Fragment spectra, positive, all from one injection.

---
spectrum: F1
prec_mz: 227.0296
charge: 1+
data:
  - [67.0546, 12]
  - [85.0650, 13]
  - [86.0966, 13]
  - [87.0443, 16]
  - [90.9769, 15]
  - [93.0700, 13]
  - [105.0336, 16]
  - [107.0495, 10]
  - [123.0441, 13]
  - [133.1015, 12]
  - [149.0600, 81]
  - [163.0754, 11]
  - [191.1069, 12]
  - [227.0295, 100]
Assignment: Fragments with one fitting formula: 123.0441 C7H7O2+. No formula scored well. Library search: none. Elutes at 85 s.

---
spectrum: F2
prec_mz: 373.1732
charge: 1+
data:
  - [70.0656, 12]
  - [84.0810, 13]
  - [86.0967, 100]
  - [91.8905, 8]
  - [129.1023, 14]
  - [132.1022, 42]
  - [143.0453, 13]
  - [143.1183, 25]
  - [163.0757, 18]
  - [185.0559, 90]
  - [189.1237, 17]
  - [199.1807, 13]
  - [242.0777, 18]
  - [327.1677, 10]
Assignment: Mass differences fit CH2O2 to 327.1677. Fragments with one fitting formula: 143.1183 C7H15N2O+, 143.0453 C5H7N2O3+, 132.1022 C6H14NO2+, 129.1023 C6H13N2O+, 86.0967 C5H12N+, 84.0810 C5H10N+, 70.0656 C4H8N+. Possible markers: 86.0967 (leucine or isoleucine immonium). Formula candidates: C15H25N4O7+ 0.18. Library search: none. Elutes at 94 s.

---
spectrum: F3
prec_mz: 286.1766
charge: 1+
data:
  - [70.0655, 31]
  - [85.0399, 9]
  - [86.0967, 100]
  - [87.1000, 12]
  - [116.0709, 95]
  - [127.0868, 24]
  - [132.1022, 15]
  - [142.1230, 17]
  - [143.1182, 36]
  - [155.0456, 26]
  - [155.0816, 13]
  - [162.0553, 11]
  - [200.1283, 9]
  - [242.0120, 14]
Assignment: C13H24N3O4+; most likely C13H23N3O4 as [M+H]+. No structure assigned. This scan alone may not settle the call. Elutes at 95 s.
Peak formulas, by exact mass: 200.1283 C10H18NO3+ (C3H6N2O lost); 155.0816 C7H11N2O2+ (C6H13NO2 lost); 155.0456 C6H7N2O3+ (C7H17NO lost); 143.1182 C7H15N2O+ (C6H9NO3 lost); 142.1230 C8H16NO+ (C5H8N2O3 lost); 132.1022 C6H14NO2+ (C7H10N2O2 lost); 127.0868 C6H11N2O+ (C7H13NO3 lost); 116.0709 C5H10NO2+ (C8H14N2O2 lost); 86.0967 C5H12N+; 85.0399 C3H5N2O+; 70.0655 C4H8N+
Candidates for C13H23N3O4 [M+H]+, with the chance of each: Pro-Gly-Ile, CCC(C)C(NC(=O)CNC(=O)C1CCCN1)C(=O)O, p=0.28; Leu-Pro-Gly, CC(C)CC(N)C(=O)N1CCCC1C(=O)NCC(=O)O, p=0.03; Gly-Pro-Leu, CC(C)CC(NC(=O)C1CCCN1C(=O)CN)C(=O)O, p=0.03; none of these, p=0.66

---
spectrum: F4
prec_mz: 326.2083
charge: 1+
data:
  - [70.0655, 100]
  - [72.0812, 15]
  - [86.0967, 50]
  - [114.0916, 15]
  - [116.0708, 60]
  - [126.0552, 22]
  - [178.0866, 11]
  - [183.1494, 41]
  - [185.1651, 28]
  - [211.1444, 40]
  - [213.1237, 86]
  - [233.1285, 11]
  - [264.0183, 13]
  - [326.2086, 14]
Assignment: Tentatively Ile-Pro-Pro, CCC(C)C(N)C(=O)N1CCCC1C(=O)N1CCCC1C(=O)O or a related isomer (C16H27N3O4, [M+H]+). Likely class: Polypeptides. Elutes at 110 s.
Peak formulas, by exact mass: 326.2086 C16H28N3O4+ precursor; 233.1285 C13H17N2O2+ (C3H11NO2 lost); 213.1237 C10H17N2O3+ (C6H11NO lost); 211.1444 C11H19N2O2+ (C5H9NO2 lost); 185.1651 C10H21N2O+ (C6H7NO3 lost); 183.1494 C10H19N2O+ (C6H9NO3 lost); 178.0866 C10H12NO2+ (C6H16N2O2 lost); 126.0552 C6H8NO2+; 116.0708 C5H10NO2+; 114.0916 C6H12NO+; 86.0967 C5H12N+; 72.0812 C4H10N+; 70.0655 C4H8N+
Candidates for C16H27N3O4 [M+H]+, with the chance of each: Ile-Pro-Pro, CCC(C)C(N)C(=O)N1CCCC1C(=O)N1CCCC1C(=O)O, p=0.54; Leu-Pro-Pro, CC(C)CC(N)C(=O)N1CCCC1C(=O)N1CCCC1C(=O)O, p=0.13; none of these, p=0.33

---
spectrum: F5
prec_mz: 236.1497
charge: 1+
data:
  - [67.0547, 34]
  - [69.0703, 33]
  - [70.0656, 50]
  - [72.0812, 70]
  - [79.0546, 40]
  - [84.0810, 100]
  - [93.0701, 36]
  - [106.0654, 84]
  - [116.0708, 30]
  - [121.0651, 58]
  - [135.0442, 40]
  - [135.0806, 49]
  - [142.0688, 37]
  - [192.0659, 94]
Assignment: Tentative composition C10H22NO5+. This ion alone may not settle the call. Elutes at 116 s.
Peak formulas, by exact mass: 135.0806 C9H11O+ (CH11NO4 lost); 121.0651 C8H9O+ (C2H13NO4 lost); 116.0708 C5H10NO2+ (C5H12O3 lost); 106.0654 C7H8N+ (C3H14O5 lost); 93.0701 C7H9+ (C3H13NO5 lost); 84.0810 C5H10N+ (C5H12O5 lost); 79.0546 C6H7+ (C4H15NO5 lost); 72.0812 C4H10N+ (C6H12O5 lost); 70.0656 C4H8N+ (C6H14O5 lost); 69.0703 C5H9+ (C5H13NO5 lost); 67.0547 C5H7+ (C5H15NO5 lost)

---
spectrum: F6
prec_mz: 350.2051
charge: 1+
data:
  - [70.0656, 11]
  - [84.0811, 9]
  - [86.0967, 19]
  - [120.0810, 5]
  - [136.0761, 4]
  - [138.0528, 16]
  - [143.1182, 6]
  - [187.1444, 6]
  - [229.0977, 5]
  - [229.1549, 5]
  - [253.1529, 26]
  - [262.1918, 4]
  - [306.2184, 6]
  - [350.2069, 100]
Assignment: C16H29N3NaO4+; most likely C16H29N3O4 as [M+Na]+. No structure assigned. Elutes at 121 s.
Peak formulas, by exact mass: 350.2069 C16H29N3NaO4+ precursor; 262.1918 C15H24N3O+ (CH5NaO3 lost); 253.1529 C11H22N2NaO3+ (C5H7NO lost); 229.1549 C11H21N2O3+ (C5H8NNaO lost); 187.1444 C9H19N2O2+ (C7H10NNaO2 lost); 143.1182 C7H15N2O+; 138.0528 C5H9NNaO2+; 136.0761 C8H10NO+; 120.0810 C8H10N+; 86.0967 C5H12N+; 84.0811 C5H10N+; 70.0656 C4H8N+

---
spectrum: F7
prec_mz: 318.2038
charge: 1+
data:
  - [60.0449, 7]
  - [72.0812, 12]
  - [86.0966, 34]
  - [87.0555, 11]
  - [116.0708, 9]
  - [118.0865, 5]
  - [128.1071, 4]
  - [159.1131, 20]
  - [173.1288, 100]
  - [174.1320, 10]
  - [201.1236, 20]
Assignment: Tentatively Ser-Val-Leu, CC(C)CC(NC(=O)C(NC(=O)C(N)CO)C(C)C)C(=O)O or a related isomer (C14H27N3O5, [M+H]+). Likely class: Carboxylic acids and derivatives. Elutes at 122 s.
Peak formulas, by exact mass: 201.1236 C9H17N2O3+ (C5H11NO2 lost); 173.1288 C8H17N2O2+ (C6H11NO3 lost); 159.1131 C7H15N2O2+ (C7H13NO3 lost); 128.1071 C7H14NO+ (C7H14N2O4 lost); 118.0865 C5H12NO2+; 116.0708 C5H10NO2+; 87.0555 C3H7N2O+; 86.0966 C5H12N+; 72.0812 C4H10N+; 60.0449 C2H6NO+
Candidates for C14H27N3O5 [M+H]+, with the chance of each: Ser-Val-Ile, CCC(C)C(NC(=O)C(NC(=O)C(N)CO)C(C)C)C(=O)O, p=0.20; Ser-Val-Leu, CC(C)CC(NC(=O)C(NC(=O)C(N)CO)C(C)C)C(=O)O, p=0.15; Ser-Leu-Val, CC(C)CC(NC(=O)C(N)CO)C(=O)NC(C(=O)O)C(C)C, p=0.07; none of these, p=0.58

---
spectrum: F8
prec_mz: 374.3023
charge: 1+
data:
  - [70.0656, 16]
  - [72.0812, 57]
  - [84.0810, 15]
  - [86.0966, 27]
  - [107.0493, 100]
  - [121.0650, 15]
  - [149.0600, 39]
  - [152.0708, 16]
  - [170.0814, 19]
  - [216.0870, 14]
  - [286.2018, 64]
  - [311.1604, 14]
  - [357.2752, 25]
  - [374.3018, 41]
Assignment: Tentative composition C19H40N3O4+. Elutes at 125 s.
Peak formulas, by exact mass: 374.3018 C19H40N3O4+ precursor; 357.2752 C19H37N2O4+ (NH3 lost); 286.2018 C15H28NO4+ (C4H12N2 lost); 170.0814 C8H12NO3+; 152.0708 C8H10NO2+; 149.0600 C9H9O2+; 121.0650 C8H9O+; 107.0493 C7H7O+; 86.0966 C5H12N+; 84.0810 C5H10N+; 72.0812 C4H10N+; 70.0656 C4H8N+

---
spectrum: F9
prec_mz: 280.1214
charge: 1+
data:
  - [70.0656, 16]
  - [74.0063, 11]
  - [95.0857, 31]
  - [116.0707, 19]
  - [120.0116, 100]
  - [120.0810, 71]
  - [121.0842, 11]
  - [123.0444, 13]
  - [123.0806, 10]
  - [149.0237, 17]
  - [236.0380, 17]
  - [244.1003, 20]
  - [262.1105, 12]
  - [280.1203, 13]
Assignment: C11H22NO5S+; most likely C11H21NO5S as [M+H]+. No structure assigned. This scan alone may not settle the call. Elutes at 134 s.
Peak formulas, by exact mass: 280.1203 C11H22NO5S+ precursor; 262.1105 C11H20NO4S+ (H2O lost); 244.1003 C11H18NO3S+ (2 H2O lost); 149.0237 C8H5O3+ (C3H17NO2S lost); 123.0806 C8H11O+ (C3H11NO4S lost); 123.0444 C7H7O2+ (C4H15NO3S lost); 120.0810 C8H10N+ (C3H12O5S lost); 120.0116 C3H6NO2S+ (C8H16O3 lost); 116.0707 C5H10NO2+ (C6H12O3S lost); 95.0857 C7H11+ (C4H11NO5S lost); 74.0063 C2H4NS+; 70.0656 C4H8N+
Candidates for C11H21NO5S [M+H]+, with the chance of each: CCCCCC(O)C(SCC(N)C(=O)O)C(=O)O (in silico), p=0.14; none of these, p=0.86

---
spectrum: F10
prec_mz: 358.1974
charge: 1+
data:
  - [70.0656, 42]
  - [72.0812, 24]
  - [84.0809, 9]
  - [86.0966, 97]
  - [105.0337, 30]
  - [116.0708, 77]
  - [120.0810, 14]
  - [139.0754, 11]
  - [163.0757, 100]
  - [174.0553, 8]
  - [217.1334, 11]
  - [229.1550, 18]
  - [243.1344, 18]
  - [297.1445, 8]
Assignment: Tentatively Ile-Glu-Pro, CCC(C)C(N)C(=O)NC(CCC(=O)O)C(=O)N1CCCC1C(=O)O or a related isomer (C16H27N3O6, [M+H]+). Likely class: Carboxylic acids and derivatives. Elutes at 134 s.
Peak formulas, by exact mass: 297.1445 C14H21N2O5+ (C2H7NO lost); 243.1344 C11H19N2O4+ (C5H9NO2 lost); 229.1550 C11H21N2O3+ (C5H7NO3 lost); 217.1334 C13H17N2O+ (C3H11NO5 lost); 174.0553 C10H8NO2+ (C6H20N2O4 lost); 163.0757 C10H11O2+ (C6H17N3O4 lost); 139.0754 C8H11O2+; 120.0810 C8H10N+; 116.0708 C5H10NO2+; 105.0337 C7H5O+; 86.0966 C5H12N+; 84.0809 C5H10N+; 72.0812 C4H10N+; 70.0656 C4H8N+

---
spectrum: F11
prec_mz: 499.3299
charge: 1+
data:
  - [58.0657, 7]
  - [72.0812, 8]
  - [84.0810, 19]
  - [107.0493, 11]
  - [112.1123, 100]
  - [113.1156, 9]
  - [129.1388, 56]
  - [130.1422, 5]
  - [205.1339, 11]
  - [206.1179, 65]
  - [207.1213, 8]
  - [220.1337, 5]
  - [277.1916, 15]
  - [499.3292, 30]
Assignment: Tentatively O=C(CCc1ccccc1O)NCCCNCCCCNCCCNC(=O)CCc1ccccc1O or a related isomer (C28H42N4O4, [M+H]+). Likely class: Phenols. Elutes at 135 s.
Peak formulas, by exact mass: 499.3292 C28H43N4O4+ precursor; 277.1916 C16H25N2O2+; 220.1337 C13H18NO2+; 206.1179 C12H16NO2+; 205.1339 C12H17N2O+; 129.1388 C7H17N2+; 112.1123 C7H14N+; 107.0493 C7H7O+; 84.0810 C5H10N+; 72.0812 C4H10N+; 58.0657 C3H8N+
Candidates for C28H42N4O4 [M+H]+, with the chance of each: O=C(CCc1ccccc1O)NCCCNCCCCNCCCNC(=O)CCc1ccccc1O, p=0.17; NCCCNCCCCN(CCCNC(=O)CCc1ccc(O)cc1)C(=O)CCc1ccc(O)cc1 (in silico), p=0.07; O=C(CCc1ccc(O)cc1)NCCCNCCCCNCCCNC(=O)CCc1ccc(O)cc1, p=0.04; none of these, p=0.72

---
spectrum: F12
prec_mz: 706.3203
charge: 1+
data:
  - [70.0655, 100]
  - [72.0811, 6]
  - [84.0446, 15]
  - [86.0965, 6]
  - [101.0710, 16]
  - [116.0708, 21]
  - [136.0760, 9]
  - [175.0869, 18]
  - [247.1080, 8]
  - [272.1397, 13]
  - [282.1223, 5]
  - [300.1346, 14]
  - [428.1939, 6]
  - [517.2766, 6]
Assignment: C35H44N7O9+; most likely C35H43N7O9 as [M+H]+. No structure assigned. Likely class: Polypeptides. Elutes at 138 s.
Peak formulas, by exact mass: 517.2766 C25H37N6O6+ (C10H7NO3 lost); 428.1939 C21H26N5O5+; 300.1346 C16H18N3O3+; 272.1397 C15H18N3O2+; 247.1080 C13H15N2O3+; 175.0869 C10H11N2O+; 136.0760 C8H10NO+; 116.0708 C5H10NO2+; 101.0710 C4H9N2O+; 86.0965 C5H12N+; 84.0446 C4H6NO+; 72.0811 C4H10N+; 70.0655 C4H8N+
Candidates for C35H43N7O9 [M+H]+, with the chance of each: NC(=O)CCC(NC(=O)C(Cc1c[nH]c2ccc(O)cc12)NC(=O)C1CCCN1)C(=O)NC(Cc1ccc(O)cc1)C(=O)N1CCCC1C(=O)O (in silico), p=0.23; none of these, p=0.77

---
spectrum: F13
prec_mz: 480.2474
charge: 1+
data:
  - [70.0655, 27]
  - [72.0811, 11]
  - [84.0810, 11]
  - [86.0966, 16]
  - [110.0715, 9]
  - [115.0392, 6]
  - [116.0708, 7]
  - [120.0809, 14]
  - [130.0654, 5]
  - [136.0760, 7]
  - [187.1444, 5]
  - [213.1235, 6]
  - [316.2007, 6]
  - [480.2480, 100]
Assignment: C25H35N3NaO5+; most likely C25H35N3O5 as [M+Na]+. No structure assigned. Likely class: Phenols. This ion alone may not settle the call. Elutes at 142 s.
Peak formulas, by exact mass: 480.2480 C25H35N3NaO5+ precursor; 316.2007 C16H27N3NaO2+ (C9H8O3 lost); 213.1235 C10H17N2O3+; 187.1444 C9H19N2O2+; 136.0760 C8H10NO+; 130.0654 C9H8N+; 120.0809 C8H10N+; 116.0708 C5H10NO2+; 115.0392 C5H7O3+; 110.0715 C5H8N3+; 86.0966 C5H12N+; 84.0810 C5H10N+; 72.0811 C4H10N+; 70.0655 C4H8N+

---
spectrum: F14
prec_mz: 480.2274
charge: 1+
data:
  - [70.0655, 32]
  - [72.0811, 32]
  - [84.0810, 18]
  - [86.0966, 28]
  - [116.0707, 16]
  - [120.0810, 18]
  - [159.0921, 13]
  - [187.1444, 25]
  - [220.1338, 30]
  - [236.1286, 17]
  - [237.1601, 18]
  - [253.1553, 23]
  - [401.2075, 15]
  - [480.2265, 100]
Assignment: Fragments with one fitting formula: 159.0921 C10H11N2+, 120.0810 C8H10N+, 116.0707 C5H10NO2+, 86.0966 C5H12N+, 84.0810 C5H10N+, 72.0811 C4H10N+, 70.0655 C4H8N+. Possible markers: 159.0921 (tryptophan immonium), 120.0810 (phenylalanine immonium), 86.0966 (leucine or isoleucine immonium). No formula scored well. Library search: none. Elutes at 149 s.

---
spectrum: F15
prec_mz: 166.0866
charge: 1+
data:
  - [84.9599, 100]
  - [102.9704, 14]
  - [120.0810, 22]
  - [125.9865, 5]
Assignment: The ion is C9H12NO2+. Some main peaks are unassigned, so the spectrum may be mixed. Elutes at 153 s.

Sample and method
Sample origin: Mus musculus
MS platform: Q Exactive
Study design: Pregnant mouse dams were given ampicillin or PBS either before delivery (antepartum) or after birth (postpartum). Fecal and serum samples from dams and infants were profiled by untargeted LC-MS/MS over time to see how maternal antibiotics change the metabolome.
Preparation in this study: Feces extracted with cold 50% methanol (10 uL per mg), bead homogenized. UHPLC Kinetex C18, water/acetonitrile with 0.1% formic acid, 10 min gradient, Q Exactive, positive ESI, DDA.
Material: feces
Method: C18 positive mode DDA Q Exactive
Study: Maternal Infant Mouse Antibiotics
